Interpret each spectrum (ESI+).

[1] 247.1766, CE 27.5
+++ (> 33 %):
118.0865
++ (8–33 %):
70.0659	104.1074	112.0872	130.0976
Tentative formulas, best first: C10H23N4O3+ (score 0.70, explains 69%). The first would be C10H22N4O3 as [M+H]+. If C10H23N4O3+: fragments: 130.0976 C5H12N3O+, 118.0865 C5H12NO2+, 112.0872 C5H10N3+, 104.1074 C5H14NO+, 70.0659 C4H8N+. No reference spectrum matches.

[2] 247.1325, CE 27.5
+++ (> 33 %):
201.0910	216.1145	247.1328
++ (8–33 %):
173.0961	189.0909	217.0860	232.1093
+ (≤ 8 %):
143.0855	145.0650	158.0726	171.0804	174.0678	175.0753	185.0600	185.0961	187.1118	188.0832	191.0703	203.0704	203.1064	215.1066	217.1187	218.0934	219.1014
Likely formula C15H18O3 ([M+H]+, ion C15H19O3+). Likely class: Naphthalenes. (p = 0.71).
Fragment ions: 145.0650: C10H9O+ (loss of C5H10O2); 171.0804: C12H11O+ (loss of C3H8O2); 173.0961: C12H13O+ (loss of C3H6O2); 175.0753: C11H11O2+ (loss of C4H8O); 185.0961: C13H13O+ (loss of C2H6O2); 189.0909: C12H13O2+ (loss of C3H6O); 191.0703: C11H11O3+ (loss of C4H8); 201.0910: C13H13O2+ (loss of C2H6O); 203.0704: C12H11O3+ (loss of C3H8); 215.1066: C14H15O2+ (loss of CH4O); 216.1145: C14H16O2+•; 217.0860: C13H13O3+ (loss of C2H6); 219.1014: C13H15O3+ (loss of C2H4); 232.1093: C14H16O3+•; 247.1328: C15H19O3+ precursor

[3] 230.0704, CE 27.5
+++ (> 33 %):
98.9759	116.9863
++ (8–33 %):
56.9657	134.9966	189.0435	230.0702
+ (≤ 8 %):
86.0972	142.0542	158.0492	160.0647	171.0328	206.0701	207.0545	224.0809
Likely calcium adduct ion: CaC8H16NO4+. (p = 0.90).

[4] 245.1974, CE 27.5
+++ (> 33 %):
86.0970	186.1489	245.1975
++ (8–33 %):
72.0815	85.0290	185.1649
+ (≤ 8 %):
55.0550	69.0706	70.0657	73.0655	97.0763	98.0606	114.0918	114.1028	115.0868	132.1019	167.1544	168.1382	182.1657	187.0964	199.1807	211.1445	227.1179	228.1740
Fragments with one fitting formula: 168.1382 C10H18NO+, 167.1544 C10H19N2+, 115.0868 C5H11N2O+, 114.1028 C5H12N3+, 98.0606 C5H8NO+, 97.0763 C5H9N2+. Formula: undetermined. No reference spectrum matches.

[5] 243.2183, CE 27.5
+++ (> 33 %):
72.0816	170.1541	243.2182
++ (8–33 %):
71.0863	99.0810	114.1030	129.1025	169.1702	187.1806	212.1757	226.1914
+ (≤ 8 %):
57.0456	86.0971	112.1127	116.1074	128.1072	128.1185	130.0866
Likely formula C12H26N4O ([M+H]+, ion C12H27N4O+). (p = 0.80).
Fragment ions: 57.0456: C2H5N2+ (loss of C10H22N2O); 71.0863: C5H11+ (loss of C7H16N4O); 72.0816: C4H10N+ (loss of C8H17N3O); 86.0971: C5H12N+ (loss of C7H15N3O); 99.0810: C6H11O+ (loss of C6H16N4); 114.1030: C5H12N3+ (loss of C7H15NO); 116.1074: C6H14NO+ (loss of C6H13N3); 128.1072: C7H14NO+ (loss of C5H13N3); 128.1185: C6H14N3+ (loss of C6H13NO); 129.1025: C6H13N2O+ (loss of C6H14N2); 169.1702: C10H21N2+ (loss of C2H6N2O); 170.1541: C10H20NO+ (loss of C2H7N3); 187.1806: C10H23N2O+ (loss of C2H4N2); 212.1757: C11H22N3O+ (loss of CH5N); 226.1914: C12H24N3O+ (loss of NH3); 243.2182: C12H27N4O+ precursor

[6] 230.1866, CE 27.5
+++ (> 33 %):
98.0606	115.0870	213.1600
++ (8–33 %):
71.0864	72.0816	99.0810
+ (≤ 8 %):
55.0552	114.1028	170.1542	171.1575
Likely formula C11H23N3O2 ([M+H]+, ion C11H24N3O2+). (p = 0.85).
Chance of each structure for C11H23N3O2 [M+H]+: 27% N-[(2S)-1,5-diamino-1-oxopentan-2-yl]hexanamide, CCCCCC(=O)NC(CCCN)C(N)=O; 73% something else
Fragment ions: 55.0552: C4H7+ (loss of C7H17N3O2); 71.0864: C5H11+ (loss of C6H13N3O2); 72.0816: C4H10N+ (loss of C7H14N2O2); 98.0606: C5H8NO+ (loss of C6H16N2O); 99.0810: C6H11O+ (loss of C5H13N3O); 115.0870: C5H11N2O+ (loss of C6H13NO); 170.1542: C10H20NO+ (loss of CH4N2O); 213.1600: C11H21N2O2+ (loss of NH3)

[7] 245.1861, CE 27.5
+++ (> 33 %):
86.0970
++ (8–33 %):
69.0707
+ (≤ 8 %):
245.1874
Tentatively H-Leu-Ile-OH, CCC(C)C(NC(=O)C(N)CC(C)C)C(=O)O or a related isomer (C12H24N2O3, [M+H]+). Likely class: Carboxylic acids and derivatives. (p = 0.52).
Chance of each structure for C12H24N2O3 [M+H]+: 6% Isoleucylisoleucine, CCC(C)C(N)C(=O)NC(C(=O)O)C(C)CC; 5% Leucylleucine, CC(C)CC(N)C(=O)NC(CC(C)C)C(=O)O; 5% H-Leu-Ile-OH, CCC(C)C(NC(=O)C(N)CC(C)C)C(=O)O; 4% H-Ile-Leu-OH, CCC(C)C(N)C(=O)NC(CC(C)C)C(=O)O; 80% something else
Fragment ions: 69.0707: C5H9+ (loss of C7H16N2O3); 86.0970: C5H12N+ (loss of C7H13NO3); 245.1874: C12H25N2O3+ precursor

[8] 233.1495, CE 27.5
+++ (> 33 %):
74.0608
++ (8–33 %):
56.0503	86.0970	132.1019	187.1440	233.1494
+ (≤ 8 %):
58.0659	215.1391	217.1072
Likely formula C10H20N2O4 ([M+H]+, ion C10H21N2O4+). Likely class: Carboxylic acids and derivatives. (p = 0.99).
Chance of each structure for C10H20N2O4 [M+H]+: 30% Threonylleucine, CC(C)CC(NC(=O)C(N)C(C)O)C(=O)O; 10% Thr-Ile, CCC(C)C(NC(=O)C(N)C(C)O)C(=O)O; 60% something else
Fragment ions: 56.0503: C3H6N+ (loss of C7H15NO4); 74.0608: C3H8NO+ (loss of C7H13NO3); 86.0970: C5H12N+ (loss of C5H9NO4); 132.1019: C6H14NO2+ (loss of C4H7NO2); 187.1440: C9H19N2O2+ (loss of CH2O2); 215.1391: C10H19N2O3+ (loss of H2O); 233.1494: C10H21N2O4+ precursor

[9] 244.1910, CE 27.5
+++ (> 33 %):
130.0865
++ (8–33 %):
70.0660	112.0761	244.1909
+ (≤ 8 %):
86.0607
Likely formula C13H25NO3 ([M+H]+, ion C13H26NO3+). (p = 0.89).
Fragment ions: 70.0660: C4H8N+ (loss of C9H18O3); 86.0607: C4H8NO+ (loss of C9H18O2); 112.0761: C6H10NO+ (loss of C7H16O2); 130.0865: C6H12NO2+ (loss of C7H14O); 244.1909: C13H26NO3+ precursor

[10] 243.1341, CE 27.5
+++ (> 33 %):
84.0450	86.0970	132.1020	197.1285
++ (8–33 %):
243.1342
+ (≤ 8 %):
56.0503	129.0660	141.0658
Likely formula C11H18N2O4 ([M+H]+, ion C11H19N2O4+). Likely class: Carboxylic acids and derivatives. (p = 0.83).
Chance of each structure for C11H18N2O4 [M+H]+: 7% 3-(5-butan-2-yl-3,6-dioxopiperazin-2-yl)propanoic acid, CCC(C)C1NC(=O)C(CCC(=O)O)NC1=O; 6% PyroglutamylIsoleucine, CCC(C)C(NC(=O)C1CCC(=O)N1)C(=O)O; 5% Pyroglutamylleucine, CC(C)CC(NC(=O)C1CCC(=O)N1)C(=O)O; 82% something else
Fragment ions: 84.0450: C4H6NO+ (loss of C7H13NO3); 86.0970: C5H12N+ (loss of C6H7NO4); 129.0660: C5H9N2O2+ (loss of C6H10O2); 132.1020: C6H14NO2+ (loss of C5H5NO2); 141.0658: C6H9N2O2+ (loss of C5H10O2); 197.1285: C10H17N2O2+ (loss of CH2O2); 243.1342: C11H19N2O4+ precursor

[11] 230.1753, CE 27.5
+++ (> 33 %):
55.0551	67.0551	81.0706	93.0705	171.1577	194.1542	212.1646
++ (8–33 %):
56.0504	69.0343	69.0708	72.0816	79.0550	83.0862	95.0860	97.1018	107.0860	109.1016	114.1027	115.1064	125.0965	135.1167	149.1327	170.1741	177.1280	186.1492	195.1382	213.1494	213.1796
Likely formula C12H23NO3 ([M+H]+, ion C12H24NO3+). (p = 0.84).
Fragment ions: 55.0551: C4H7+ (loss of C8H17NO3); 56.0504: C3H6N+ (loss of C9H18O3); 67.0551: C5H7+ (loss of C7H17NO3); 69.0343: C4H5O+ (loss of C8H19NO2); 69.0708: C5H9+ (loss of C7H15NO3); 72.0816: C4H10N+ (loss of C8H14O3); 79.0550: C6H7+ (loss of C6H17NO3); 81.0706: C6H9+ (loss of C6H15NO3); 83.0862: C6H11+ (loss of C6H13NO3); 93.0705: C7H9+ (loss of C5H15NO3); 95.0860: C7H11+ (loss of C5H13NO3); 97.1018: C7H13+ (loss of C5H11NO3); 107.0860: C8H11+ (loss of C4H13NO3); 109.1016: C8H13+ (loss of C4H11NO3); 125.0965: C8H13O+ (loss of C4H11NO2); 135.1167: C10H15+ (loss of C2H9NO3); 149.1327: C11H17+ (loss of CH7NO3); 177.1280: C12H17O+ (loss of 2 H2O + NH3); 186.1492: C10H20NO2+ (loss of C2H4O); 194.1542: C12H20NO+ (loss of 2 H2O); 195.1382: C12H19O2+ (loss of H2O + NH3); 212.1646: C12H22NO2+ (loss of H2O); 213.1494: C12H21O3+ (loss of NH3)

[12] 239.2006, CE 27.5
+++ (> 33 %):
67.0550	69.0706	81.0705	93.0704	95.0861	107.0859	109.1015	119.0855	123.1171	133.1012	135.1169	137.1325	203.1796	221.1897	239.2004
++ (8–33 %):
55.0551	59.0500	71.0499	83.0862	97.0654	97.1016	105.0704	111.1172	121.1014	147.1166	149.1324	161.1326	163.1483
Likely formula C15H26O2 ([M+H]+, ion C15H27O2+). (p = 0.74).
Fragment ions: 55.0551: C4H7+ (loss of C11H20O2); 59.0500: C3H7O+ (loss of C12H20O); 67.0550: C5H7+ (loss of C10H20O2); 69.0706: C5H9+ (loss of C10H18O2); 71.0499: C4H7O+ (loss of C11H20O); 81.0705: C6H9+ (loss of C9H18O2); 83.0862: C6H11+ (loss of C9H16O2); 93.0704: C7H9+ (loss of C8H18O2); 95.0861: C7H11+ (loss of C8H16O2); 97.0654: C6H9O+ (loss of C9H18O); 97.1016: C7H13+ (loss of C8H14O2); 105.0704: C8H9+ (loss of C7H18O2); 107.0859: C8H11+ (loss of C7H16O2); 109.1015: C8H13+ (loss of C7H14O2); 111.1172: C8H15+ (loss of C7H12O2); 119.0855: C9H11+ (loss of C6H16O2); 121.1014: C9H13+ (loss of C6H14O2); 123.1171: C9H15+ (loss of C6H12O2); 135.1169: C10H15+ (loss of C5H12O2); 137.1325: C10H17+ (loss of C5H10O2); 149.1324: C11H17+ (loss of C4H10O2); 161.1326: C12H17+ (loss of C3H10O2); 163.1483: C12H19+ (loss of C3H8O2); 203.1796: C15H23+ (loss of 2 H2O); 221.1897: C15H25O+ (loss of H2O); 239.2004: C15H27O2+ precursor

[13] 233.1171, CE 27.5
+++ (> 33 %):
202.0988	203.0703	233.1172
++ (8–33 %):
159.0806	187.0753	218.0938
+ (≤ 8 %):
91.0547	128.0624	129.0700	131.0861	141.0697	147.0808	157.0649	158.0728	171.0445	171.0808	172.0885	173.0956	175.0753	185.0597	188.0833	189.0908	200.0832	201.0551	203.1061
Likely formula C14H16O3 ([M+H]+, ion C14H17O3+). (p = 0.84).
Chance of each structure for C14H16O3 [M+H]+: 7% 1,2,3-trimethoxy-7-methylnaphthalene, COc1cc2ccc(C)cc2c(OC)c1OC; 5% 1,2,3-trimethoxy-6-methylnaphthalene, COc1cc2cc(C)ccc2c(OC)c1OC; 3% 1,2,8-trimethoxy-6-methylnaphthalene, COc1ccc2cc(C)cc(OC)c2c1OC; 85% something else
Fragment ions: 129.0700: C10H9+ (loss of C4H8O3); 157.0649: C11H9O+ (loss of C3H8O2); 159.0806: C11H11O+ (loss of C3H6O2); 171.0808: C12H11O+ (loss of C2H6O2); 173.0956: C12H13O+ (loss of C2H4O2); 175.0753: C11H11O2+ (loss of C3H6O); 185.0597: C12H9O2+ (loss of C2H8O); 187.0753: C12H11O2+ (loss of C2H6O); 189.0908: C12H13O2+ (loss of C2H4O); 200.0832: C13H12O2+•; 202.0988: C13H14O2+•; 203.0703: C12H11O3+ (loss of C2H6); 203.1061: C13H15O2+ (loss of CH2O); 218.0938: C13H14O3+•; 233.1172: C14H17O3+ precursor

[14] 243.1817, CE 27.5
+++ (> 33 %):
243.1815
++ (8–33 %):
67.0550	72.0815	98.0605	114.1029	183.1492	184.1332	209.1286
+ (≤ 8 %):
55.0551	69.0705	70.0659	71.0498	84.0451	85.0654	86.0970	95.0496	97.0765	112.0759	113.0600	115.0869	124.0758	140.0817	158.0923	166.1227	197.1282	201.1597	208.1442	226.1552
Likely formula C11H22N4O2 ([M+H]+, ion C11H23N4O2+). (p = 0.80).
Fragment ions: 55.0551: C4H7+ (loss of C7H16N4O2); 67.0550: C5H7+ (loss of C6H16N4O2); 69.0705: C5H9+ (loss of C6H14N4O2); 70.0659: C4H8N+ (loss of C7H15N3O2); 71.0498: C4H7O+ (loss of C7H16N4O); 72.0815: C4H10N+ (loss of C7H13N3O2); 84.0451: C4H6NO+ (loss of C7H17N3O); 85.0654: C5H9O+ (loss of C6H14N4O); 86.0970: C5H12N+ (loss of C6H11N3O2); 95.0496: C6H7O+ (loss of C5H16N4O); 97.0765: C5H9N2+ (loss of C6H14N2O2); 98.0605: C5H8NO+ (loss of C6H15N3O); 112.0759: C6H10NO+ (loss of C5H13N3O); 113.0600: C6H9O2+ (loss of C5H14N4); 114.1029: C5H12N3+ (loss of C6H11NO2); 115.0869: C5H11N2O+ (loss of C6H12N2O); 124.0758: C7H10NO+ (loss of C4H13N3O); 140.0817: C6H10N3O+ (loss of C5H13NO); 158.0923: C6H12N3O2+ (loss of C5H11N); 166.1227: C10H16NO+ (loss of CH7N3O); 183.1492: C10H19N2O+ (loss of CH4N2O); 184.1332: C10H18NO2+ (loss of CH5N3); 197.1282: C10H17N2O2+ (loss of CH6N2); 201.1597: C10H21N2O2+ (loss of CH2N2); 208.1442: C11H18N3O+ (loss of H2O + NH3); 226.1552: C11H20N3O2+ (loss of NH3); 243.1815: C11H23N4O2+ precursor

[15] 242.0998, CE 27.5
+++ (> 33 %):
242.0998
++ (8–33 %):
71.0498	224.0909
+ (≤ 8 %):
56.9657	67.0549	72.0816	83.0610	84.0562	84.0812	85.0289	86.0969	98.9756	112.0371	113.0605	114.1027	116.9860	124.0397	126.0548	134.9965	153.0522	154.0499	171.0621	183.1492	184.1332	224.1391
Ion formula C9H17NNaO5+; adduct and structure open. (p = 0.98).
Fragment ions: 71.0498: C4H7O+ (loss of C5H10NNaO4); 72.0816: C4H10N+ (loss of C5H7NaO5); 84.0812: C5H10N+ (loss of C4H7NaO5); 86.0969: C5H12N+ (loss of C4H5NaO5); 112.0371: C3H7NNaO2+ (loss of C6H10O3); 124.0397: C6H6NO2+ (loss of C3H11NaO3); 126.0548: C6H8NO2+ (loss of C3H9NaO3); 153.0522: C6H10NaO3+ (loss of C3H7NO2); 154.0499: C7H8NO3+ (loss of C2H9NaO2); 242.0998: C9H17NNaO5+ precursor

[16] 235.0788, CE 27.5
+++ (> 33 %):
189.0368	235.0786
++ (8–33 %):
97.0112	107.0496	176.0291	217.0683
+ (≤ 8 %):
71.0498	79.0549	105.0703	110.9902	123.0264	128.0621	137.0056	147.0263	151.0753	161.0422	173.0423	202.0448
Likely formula C13H14O2S ([M+H]+, ion C13H15O2S+). (p = 0.85).
Fragment ions: 71.0498: C4H7O+ (loss of C9H8OS); 79.0549: C6H7+ (loss of C7H8O2S); 97.0112: C5H5S+ (loss of C8H10O2); 105.0703: C8H9+ (loss of C5H6O2S); 107.0496: C7H7O+ (loss of C6H8OS); 147.0263: C9H7S+ (loss of C4H8O2); 151.0753: C9H11O2+ (loss of C4H4S); 173.0423: C11H9S+ (loss of C2H6O2); 176.0291: C10H8OS+•; 189.0368: C11H9OS+ (loss of C2H6O); 217.0683: C13H13OS+ (loss of H2O); 235.0786: C13H15O2S+ precursor

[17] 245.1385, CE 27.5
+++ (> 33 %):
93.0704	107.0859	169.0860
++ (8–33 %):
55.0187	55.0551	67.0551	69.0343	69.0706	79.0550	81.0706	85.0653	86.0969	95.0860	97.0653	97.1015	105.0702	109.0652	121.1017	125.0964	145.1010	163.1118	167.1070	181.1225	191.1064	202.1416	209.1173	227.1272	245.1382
Mass differences fit H2O to 227.1272, 2 H2O to 209.1173, 3 H2O to 191.1064, CH2O2 + H2O to 181.1225. Fragments with one fitting formula: 167.1070 C10H15O2+, 125.0964 C8H13O+, 121.1017 C9H13+, 109.0652 C7H9O+, 107.0859 C8H11+, 97.1015 C7H13+, 97.0653 C6H9O+, 95.0860 C7H11+, 93.0704 C7H9+, 86.0969 C5H12N+, 85.0653 C5H9O+. Formula: undetermined. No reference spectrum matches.

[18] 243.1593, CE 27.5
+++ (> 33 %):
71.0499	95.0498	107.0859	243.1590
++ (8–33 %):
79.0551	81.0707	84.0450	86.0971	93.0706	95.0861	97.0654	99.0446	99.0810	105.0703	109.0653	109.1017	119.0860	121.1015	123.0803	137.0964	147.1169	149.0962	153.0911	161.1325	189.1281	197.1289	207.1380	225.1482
Mass differences fit H2O to 225.1482, 2 H2O to 207.1380, 3 H2O to 189.1281. Fragments with one fitting formula: 153.0911 C9H13O2+, 137.0964 C9H13O+, 123.0803 C8H11O+, 121.1015 C9H13+, 109.1017 C8H13+, 109.0653 C7H9O+, 107.0859 C8H11+, 99.0810 C6H11O+, 99.0446 C5H7O2+, 97.0654 C6H9O+, 95.0861 C7H11+. Formula: undetermined. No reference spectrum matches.

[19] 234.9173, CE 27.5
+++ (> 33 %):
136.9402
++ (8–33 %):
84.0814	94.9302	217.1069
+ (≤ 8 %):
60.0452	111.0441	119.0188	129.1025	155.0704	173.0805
Likely salt cluster ion: C2H6O6PK2+. (p = 0.97).

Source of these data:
Species named by the depositors: Rostellularia procumbens
Instrument: Q Exactive
Dataset: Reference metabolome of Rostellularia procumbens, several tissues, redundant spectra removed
